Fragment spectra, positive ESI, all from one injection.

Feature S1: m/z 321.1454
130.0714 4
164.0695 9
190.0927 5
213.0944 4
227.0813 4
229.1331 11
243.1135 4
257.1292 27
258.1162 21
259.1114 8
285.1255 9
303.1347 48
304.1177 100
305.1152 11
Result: Tentative composition C16H21N2O5+. Confidence 0.80. RT = 2.7 min.
Annotated peaks: 164.0695 C9H10NO2+ loss of C7H11NO3; 227.0813 C13H11N2O2+ loss of C3H10O3; 229.1331 C14H17N2O+ loss of C2H4O4; 243.1135 C14H15N2O2+ loss of C2H6O3; 257.1292 C15H17N2O2+ loss of CH2O2 + H2O; 303.1347 C16H19N2O4+ loss of H2O; 304.1177 C16H18NO5+ loss of NH3; 305.1152 C15H17N2O5+ loss of CH4

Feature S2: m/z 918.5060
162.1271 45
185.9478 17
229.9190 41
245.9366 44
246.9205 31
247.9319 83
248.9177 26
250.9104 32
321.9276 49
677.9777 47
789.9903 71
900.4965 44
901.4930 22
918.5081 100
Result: Mass differences fit H2O to 900.4965. Low-mass fragments fit 162.1271 C11H16N+. No formula scored well. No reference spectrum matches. RT = 2.7 min

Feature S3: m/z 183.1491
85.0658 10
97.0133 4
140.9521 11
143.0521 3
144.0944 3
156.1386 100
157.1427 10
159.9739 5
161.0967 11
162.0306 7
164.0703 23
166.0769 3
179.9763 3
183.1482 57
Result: Ion C10H19N2O+, likely [M+H]+ of C10H18N2O; structure open. Confidence 0.76. RT = 2.8 min.
Annotated peaks: 85.0658 C5H9O+ loss of C5H10N2; 156.1386 C9H18NO+ loss of HCN; 183.1482 C10H19N2O+ (precursor)

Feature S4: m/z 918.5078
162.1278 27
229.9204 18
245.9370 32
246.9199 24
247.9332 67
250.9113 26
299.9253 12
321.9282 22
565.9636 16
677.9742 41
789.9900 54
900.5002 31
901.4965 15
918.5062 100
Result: Mass differences fit H2O to 900.5002. Low-mass fragments fit 162.1278 C11H16N+. No formula scored well. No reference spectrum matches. RT = 2.7 min

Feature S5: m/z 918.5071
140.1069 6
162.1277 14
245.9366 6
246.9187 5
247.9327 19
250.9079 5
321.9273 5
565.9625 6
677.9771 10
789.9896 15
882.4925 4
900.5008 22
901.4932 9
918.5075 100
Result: Low-mass fragments fit 162.1277 C11H16N+. No formula scored well. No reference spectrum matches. RT = 2.7 min

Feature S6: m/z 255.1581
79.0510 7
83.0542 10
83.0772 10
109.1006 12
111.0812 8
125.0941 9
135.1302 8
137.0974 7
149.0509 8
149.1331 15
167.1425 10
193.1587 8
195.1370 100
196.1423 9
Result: Ion C14H23O4+, likely [M+H]+ of C14H22O4; structure open. This scan alone may not settle the call. Confidence 0.84. RT = 3.4 min.
Annotated peaks: 109.1006 C8H13+ loss of C6H10O4; 111.0812 C7H11O+ loss of C7H12O3; 149.1331 C11H17+ loss of C3H6O4; 167.1425 C11H19O+ loss of C3H4O3; 193.1587 C13H21O+ loss of CH2O3; 195.1370 C12H19O2+ loss of C2H4O2

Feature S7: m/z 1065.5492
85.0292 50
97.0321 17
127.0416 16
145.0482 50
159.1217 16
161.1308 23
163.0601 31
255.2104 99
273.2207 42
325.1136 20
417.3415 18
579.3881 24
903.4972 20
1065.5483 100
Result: Ion C51H85O23+, likely [M+H]+ of C51H84O23; structure open. Class: Steroids and steroid derivatives. Confidence 0.80. RT = 2.8 min.
Annotated peaks: 85.0292 C4H5O2+; 163.0601 C6H11O5+; 255.2104 C19H27+; 273.2207 C19H29O+; 325.1136 C12H21O10+; 903.4972 C45H75O18+ loss of C6H10O5; 1065.5483 C51H85O23+ (precursor)
Structure candidates, most likely first: Tomatoside A, CC(CCC1(O)OC2CC3C4CCC5CC(OC6OC(CO)C(OC7OC(CO)C(O)C(O)C7OC7OC(CO)C(O)C(O)C7O)C(O)C6O)CCC5(C)C4CCC3(C)C2C1C)COC1OC(CO)C(O)C(O)C1O as [M+H-H2O]+: 0.05; CC1CCC2(OC1)OC1CC3C4CCC5CC(OC6OC(CO)C(OC7OC(COC8OC(CO)C(O)C(O)C8O)C(O)C(OC8OC(CO)C(O)C(O)C8O)C7O)C(O)C6O)CCC5(C)C4CCC3(C)C1C2C as [M+H]+: 0.05; CC1CCC2(OC1)OC1CC3C4CCC5CC(OC6OC(CO)C(OC7OC(CO)C(O)C(O)C7OC7OC(CO)C(O)C(O)C7OC7OC(CO)C(O)C(O)C7O)C(O)C6O)CCC5(C)C4CCC3(C)C1C2C as [M+H]+: 0.04; not listed: 0.86

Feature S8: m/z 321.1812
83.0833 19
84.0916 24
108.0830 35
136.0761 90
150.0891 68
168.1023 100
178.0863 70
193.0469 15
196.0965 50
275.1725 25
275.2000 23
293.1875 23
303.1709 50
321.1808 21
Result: Tentative composition C17H25N2O4+. Confidence 0.56. RT = 2.8 min.
Annotated peaks: 136.0761 C8H10NO+ loss of C9H15NO3; 168.1023 C9H14NO2+ loss of C8H11NO2; 178.0863 C10H12NO2+ loss of C7H13NO2; 196.0965 C10H14NO3+ loss of C7H11NO; 293.1875 C16H25N2O3+ loss of CO; 303.1709 C17H23N2O3+ loss of H2O; 321.1808 C17H25N2O4+ (precursor)

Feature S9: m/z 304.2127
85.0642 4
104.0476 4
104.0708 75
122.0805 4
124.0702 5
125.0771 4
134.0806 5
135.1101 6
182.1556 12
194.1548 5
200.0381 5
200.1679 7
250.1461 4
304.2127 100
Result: Tentative composition C15H30NO5+. This scan alone may not settle the call. Confidence 0.73. RT = 2.7 min.
Annotated peaks: 85.0642 C5H9O+; 104.0708 C4H10NO2+; 122.0805 C4H12NO3+ loss of C11H18O2; 134.0806 C5H12NO3+ loss of C10H18O2; 194.1548 C12H20NO+ loss of C3H10O4; 304.2127 C15H30NO5+ (precursor)
Structure candidates for C15H29NO5 [M+H]+, most likely first: CCCCCC=CCOCC[N+](CO)(CO)C(C)C(=O)[O-]: 0.06; CCCCCCC=COCC[N+](CO)(CO)C(C)C(=O)[O-]: 0.05; CCCCC=CCCOCC[N+](CO)(CO)C(C)C(=O)[O-]: 0.04; CCCC=CCCCOCC[N+](CO)(CO)C(C)C(=O)[O-]: 0.04; CC=CCCCCCOCC[N+](CO)(CO)C(C)C(=O)[O-]: 0.03; not listed: 0.78

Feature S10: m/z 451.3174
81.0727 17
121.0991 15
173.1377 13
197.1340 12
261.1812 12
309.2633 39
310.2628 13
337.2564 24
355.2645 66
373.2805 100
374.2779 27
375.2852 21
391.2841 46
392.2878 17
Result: Tentative composition C25H43N2O5+. Confidence 0.66. RT = 3.9 min.
Annotated peaks: 261.1812 C12H25N2O4+ loss of C13H18O; 355.2645 C24H35O2+ loss of CH8N2O3; 391.2841 C24H39O4+ loss of CH4N2O

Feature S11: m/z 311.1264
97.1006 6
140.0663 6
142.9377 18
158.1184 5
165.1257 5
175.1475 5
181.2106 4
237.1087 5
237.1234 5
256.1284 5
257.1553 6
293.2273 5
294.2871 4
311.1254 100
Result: Low-mass fragments fit 158.1184 C8H16NO2+, 97.1006 C7H13+. No formula scored well. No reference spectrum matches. RT = 3.7 min

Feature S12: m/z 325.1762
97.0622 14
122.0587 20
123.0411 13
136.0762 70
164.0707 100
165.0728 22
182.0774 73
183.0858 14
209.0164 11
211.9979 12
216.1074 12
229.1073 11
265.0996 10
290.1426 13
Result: Ion C16H25N2O5+, likely [M+H]+ of C16H24N2O5; structure open. RT = 2.6 min

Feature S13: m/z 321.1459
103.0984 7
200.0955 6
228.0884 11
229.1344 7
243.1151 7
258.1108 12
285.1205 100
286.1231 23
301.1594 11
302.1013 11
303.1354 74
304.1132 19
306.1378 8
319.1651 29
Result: Tentative composition C16H21N2O5+. This scan alone may not settle the call. RT = 2.7 min

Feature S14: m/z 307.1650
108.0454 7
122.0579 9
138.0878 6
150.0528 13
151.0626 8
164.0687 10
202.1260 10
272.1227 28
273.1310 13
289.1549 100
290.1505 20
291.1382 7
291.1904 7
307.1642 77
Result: Ion C16H23N2O4+, likely [M+H]+ of C16H22N2O4; structure open. This scan alone may not settle the call. Confidence 0.72. RT = 2.8 min.
Annotated peaks: 108.0454 C6H6NO+ loss of C10H17NO3; 289.1549 C16H21N2O3+ loss of H2O; 307.1642 C16H23N2O4+ (precursor)

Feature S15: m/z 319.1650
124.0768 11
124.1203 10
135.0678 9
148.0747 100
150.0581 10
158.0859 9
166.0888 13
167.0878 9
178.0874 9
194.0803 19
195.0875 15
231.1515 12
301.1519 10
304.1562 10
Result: Tentative composition C17H23N2O4+. Confidence 0.56. RT = 2.8 min.
Annotated peaks: 148.0747 C9H10NO+ loss of C8H13NO3; 178.0874 C10H12NO2+ loss of C7H11NO2; 194.0803 C10H12NO3+ loss of C7H11NO
Structure candidates for C17H22N2O4 [M+H]+, most likely first: CCc1c(Cc2[nH]c(C(=O)O)c(C)c2CC)[nH]c(C(=O)O)c1C: 0.16; not listed: 0.84
